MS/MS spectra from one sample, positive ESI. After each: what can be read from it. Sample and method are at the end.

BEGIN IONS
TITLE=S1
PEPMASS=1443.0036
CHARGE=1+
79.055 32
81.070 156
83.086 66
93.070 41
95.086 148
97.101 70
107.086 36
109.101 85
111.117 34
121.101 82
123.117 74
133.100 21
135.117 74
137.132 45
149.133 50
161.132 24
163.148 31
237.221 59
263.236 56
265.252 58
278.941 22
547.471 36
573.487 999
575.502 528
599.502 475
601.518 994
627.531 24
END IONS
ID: Composition C79H146NO17P2+; not identified further. Much of the strong signal is not assigned to this ion. Elutes at 965 s. Collision energy 25.

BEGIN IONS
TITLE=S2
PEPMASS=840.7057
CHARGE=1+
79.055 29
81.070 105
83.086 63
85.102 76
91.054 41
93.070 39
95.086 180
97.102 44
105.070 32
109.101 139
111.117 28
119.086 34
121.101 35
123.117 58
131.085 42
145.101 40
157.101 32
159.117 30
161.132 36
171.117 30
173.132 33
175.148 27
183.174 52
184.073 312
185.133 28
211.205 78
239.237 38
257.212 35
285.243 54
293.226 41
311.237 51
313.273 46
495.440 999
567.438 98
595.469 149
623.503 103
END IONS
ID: Low-mass fragments fit 123.117 C9H15+, 109.101 C8H13+, 95.086 C7H11+, 85.102 C6H13+, 83.086 C6H11+, 81.070 C6H9+. Formula: undetermined. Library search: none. Elutes at 969 s. Collision energy 25.

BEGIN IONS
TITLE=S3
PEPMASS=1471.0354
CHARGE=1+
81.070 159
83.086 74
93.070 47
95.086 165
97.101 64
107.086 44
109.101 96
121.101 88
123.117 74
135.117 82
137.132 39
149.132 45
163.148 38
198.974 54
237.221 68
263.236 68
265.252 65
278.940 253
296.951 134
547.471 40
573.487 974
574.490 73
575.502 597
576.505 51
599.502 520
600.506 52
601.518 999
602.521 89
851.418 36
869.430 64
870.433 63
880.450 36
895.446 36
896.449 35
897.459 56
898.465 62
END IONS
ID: Ion formula probably C81H150NO17P2+. Much of the strong signal is not assigned to this ion. Elutes at 966 s. Collision energy 25.

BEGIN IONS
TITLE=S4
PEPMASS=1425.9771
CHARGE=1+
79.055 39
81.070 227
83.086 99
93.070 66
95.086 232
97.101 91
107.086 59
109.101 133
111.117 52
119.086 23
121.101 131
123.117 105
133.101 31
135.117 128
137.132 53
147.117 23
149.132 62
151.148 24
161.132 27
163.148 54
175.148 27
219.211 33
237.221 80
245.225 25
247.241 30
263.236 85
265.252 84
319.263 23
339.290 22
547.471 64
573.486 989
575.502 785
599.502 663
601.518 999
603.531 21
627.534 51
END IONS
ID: Composition C79H143O17P2+; not identified further. Much of the strong signal is not assigned to this ion. Elutes at 968 s. Collision energy 25.

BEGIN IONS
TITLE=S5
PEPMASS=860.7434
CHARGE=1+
86.097 30
184.073 999 C5H15NO4P+
185.076 21
860.746 72 C50H103NO7P+ precursor
END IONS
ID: Likely formula C50H102NO7P ([M+H]+, ion C50H103NO7P+). (p = 0.73). Elutes at 967 s. Collision energy 25.

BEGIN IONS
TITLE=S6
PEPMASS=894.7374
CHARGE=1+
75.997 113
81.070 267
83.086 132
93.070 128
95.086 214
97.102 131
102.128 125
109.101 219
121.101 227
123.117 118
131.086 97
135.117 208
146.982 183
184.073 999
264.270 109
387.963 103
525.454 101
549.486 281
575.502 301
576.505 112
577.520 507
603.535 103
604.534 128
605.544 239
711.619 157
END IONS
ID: Low-mass fragments fit 135.117 C10H15+, 131.086 C10H11+, 123.117 C9H15+, 121.101 C9H13+, 109.101 C8H13+, 102.128 C6H16N+, 97.102 C7H13+, 95.086 C7H11+, 93.070 C7H9+, 81.070 C6H9+. Formula: undetermined. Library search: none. Elutes at 966 s. Collision energy 25.

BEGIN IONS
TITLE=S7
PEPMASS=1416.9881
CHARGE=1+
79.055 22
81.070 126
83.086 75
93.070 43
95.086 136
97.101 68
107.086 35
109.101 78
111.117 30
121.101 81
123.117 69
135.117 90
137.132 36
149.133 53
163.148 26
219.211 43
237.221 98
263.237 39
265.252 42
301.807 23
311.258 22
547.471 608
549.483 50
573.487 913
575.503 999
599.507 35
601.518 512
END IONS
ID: Ion formula probably C77H144NO17P2+. Much of the strong signal is not assigned to this ion. Elutes at 966 s. Collision energy 25.

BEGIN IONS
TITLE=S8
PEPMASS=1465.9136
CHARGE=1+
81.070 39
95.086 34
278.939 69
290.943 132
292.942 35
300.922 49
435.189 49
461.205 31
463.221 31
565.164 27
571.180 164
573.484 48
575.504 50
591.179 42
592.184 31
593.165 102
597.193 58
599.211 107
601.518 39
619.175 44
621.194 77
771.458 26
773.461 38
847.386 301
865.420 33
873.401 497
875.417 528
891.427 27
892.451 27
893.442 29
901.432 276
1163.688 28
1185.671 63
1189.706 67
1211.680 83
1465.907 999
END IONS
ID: Low-mass fragments fit 95.086 C7H11+, 81.070 C6H9+. Formula: undetermined. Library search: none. Elutes at 963 s. Collision energy 25.

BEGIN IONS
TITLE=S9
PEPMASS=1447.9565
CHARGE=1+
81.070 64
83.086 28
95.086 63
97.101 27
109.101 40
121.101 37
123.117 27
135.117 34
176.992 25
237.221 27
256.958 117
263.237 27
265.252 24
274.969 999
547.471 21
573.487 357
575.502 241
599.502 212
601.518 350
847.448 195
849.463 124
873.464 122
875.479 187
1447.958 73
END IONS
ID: Ion formula probably C79H142NaO17P2+. Much of the strong signal is not assigned to this ion. Elutes at 967 s. Collision energy 25.

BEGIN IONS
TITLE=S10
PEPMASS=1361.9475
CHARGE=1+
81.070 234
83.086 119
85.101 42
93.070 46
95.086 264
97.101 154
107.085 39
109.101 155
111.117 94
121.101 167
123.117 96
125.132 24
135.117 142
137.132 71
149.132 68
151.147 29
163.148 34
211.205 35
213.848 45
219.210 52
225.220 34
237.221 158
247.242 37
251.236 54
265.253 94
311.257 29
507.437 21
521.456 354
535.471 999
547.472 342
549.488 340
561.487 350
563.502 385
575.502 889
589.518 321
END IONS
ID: Low-mass fragments fit 149.132 C11H17+, 137.132 C10H17+, 135.117 C10H15+, 123.117 C9H15+, 121.101 C9H13+, 111.117 C8H15+, 109.101 C8H13+, 97.101 C7H13+, 95.086 C7H11+, 83.086 C6H11+, 81.070 C6H9+. Formula: undetermined. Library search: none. Elutes at 968 s. Collision energy 25.

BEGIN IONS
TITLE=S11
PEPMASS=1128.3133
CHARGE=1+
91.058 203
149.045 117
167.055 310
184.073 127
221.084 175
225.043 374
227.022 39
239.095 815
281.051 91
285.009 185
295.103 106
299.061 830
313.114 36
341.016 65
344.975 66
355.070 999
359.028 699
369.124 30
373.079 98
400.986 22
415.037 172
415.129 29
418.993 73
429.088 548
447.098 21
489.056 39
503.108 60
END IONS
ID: Reads as siloxane background ion. (p = 0.95). Elutes at 964 s. Collision energy 25.

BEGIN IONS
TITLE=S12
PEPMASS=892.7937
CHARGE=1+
81.070 208 C6H9+
83.086 132 C6H11+
91.054 56 C7H7+
93.070 98 C7H9+
95.086 221 C7H11+
97.101 90 C7H13+
107.086 81 C8H11+
109.101 108 C8H13+
111.117 51 C8H15+
119.085 47 C9H11+
121.101 139 C9H13+
123.116 96 C9H15+
131.085 58 C10H11+
135.117 142 C10H15+
137.132 47 C10H17+
147.116 47 C11H15+
149.132 76 C11H17+
184.073 238 C9H12O4+•
237.220 48
265.253 126 C18H33O+
311.257 87 C19H35O3+
337.274 56 C21H37O3+
339.290 129 C21H39O3+
545.456 49
573.488 173
575.503 999 C37H67O4+
577.517 117
591.496 125
593.512 132
595.469 82
597.485 136
601.514 74
603.534 915 C39H71O4+
605.546 134
619.521 88
621.483 65
END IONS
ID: Ion formula probably C55H106NO7+. Elutes at 963 s. Collision energy 25.

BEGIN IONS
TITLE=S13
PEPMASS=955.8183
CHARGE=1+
86.097 36
184.073 999 C5H15NO4P+
END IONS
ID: Likely formula C56H108NO7P ([M+NH4]+, ion C56H112N2O7P+). (p = 0.86). Elutes at 963 s. Collision energy 25.

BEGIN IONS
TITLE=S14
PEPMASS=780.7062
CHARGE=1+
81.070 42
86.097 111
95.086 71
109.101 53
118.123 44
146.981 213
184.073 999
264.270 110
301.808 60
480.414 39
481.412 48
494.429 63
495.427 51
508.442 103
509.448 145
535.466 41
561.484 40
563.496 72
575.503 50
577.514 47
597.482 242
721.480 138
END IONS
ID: Low-mass fragments fit 109.101 C8H13+, 95.086 C7H11+, 86.097 C5H12N+. Formula: undetermined. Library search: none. Elutes at 969 s. Collision energy 25.

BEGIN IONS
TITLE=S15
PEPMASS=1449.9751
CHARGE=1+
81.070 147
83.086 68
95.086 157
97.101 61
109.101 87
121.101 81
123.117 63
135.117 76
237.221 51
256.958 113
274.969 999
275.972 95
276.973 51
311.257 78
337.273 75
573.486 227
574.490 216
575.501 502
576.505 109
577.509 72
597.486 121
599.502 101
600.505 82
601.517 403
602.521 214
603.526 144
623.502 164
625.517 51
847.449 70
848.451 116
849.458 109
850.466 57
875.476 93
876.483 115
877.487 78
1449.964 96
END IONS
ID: Ion formula probably C79H144NaO17P2+. Much of the strong signal is not assigned to this ion. Elutes at 964 s. Collision energy 25.

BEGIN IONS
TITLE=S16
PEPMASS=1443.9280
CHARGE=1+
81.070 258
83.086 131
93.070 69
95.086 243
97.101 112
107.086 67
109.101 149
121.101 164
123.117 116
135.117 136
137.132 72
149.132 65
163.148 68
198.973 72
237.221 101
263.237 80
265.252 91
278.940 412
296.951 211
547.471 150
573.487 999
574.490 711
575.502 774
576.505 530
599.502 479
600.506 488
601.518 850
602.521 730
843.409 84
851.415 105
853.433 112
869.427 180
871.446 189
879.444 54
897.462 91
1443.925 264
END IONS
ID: Low-mass fragments fit 163.148 C12H19+, 149.132 C11H17+, 137.132 C10H17+, 135.117 C10H15+, 123.117 C9H15+, 121.101 C9H13+, 109.101 C8H13+, 107.086 C8H11+, 97.101 C7H13+, 95.086 C7H11+, 93.070 C7H9+, 83.086 C6H11+, 81.070 C6H9+. Formula: undetermined. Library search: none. The spectrum may be mixed. Elutes at 967 s. Collision energy 25.

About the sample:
Organism: Homo sapiens
Acquired on: ABI Sciex 6600 TripleTOF
Run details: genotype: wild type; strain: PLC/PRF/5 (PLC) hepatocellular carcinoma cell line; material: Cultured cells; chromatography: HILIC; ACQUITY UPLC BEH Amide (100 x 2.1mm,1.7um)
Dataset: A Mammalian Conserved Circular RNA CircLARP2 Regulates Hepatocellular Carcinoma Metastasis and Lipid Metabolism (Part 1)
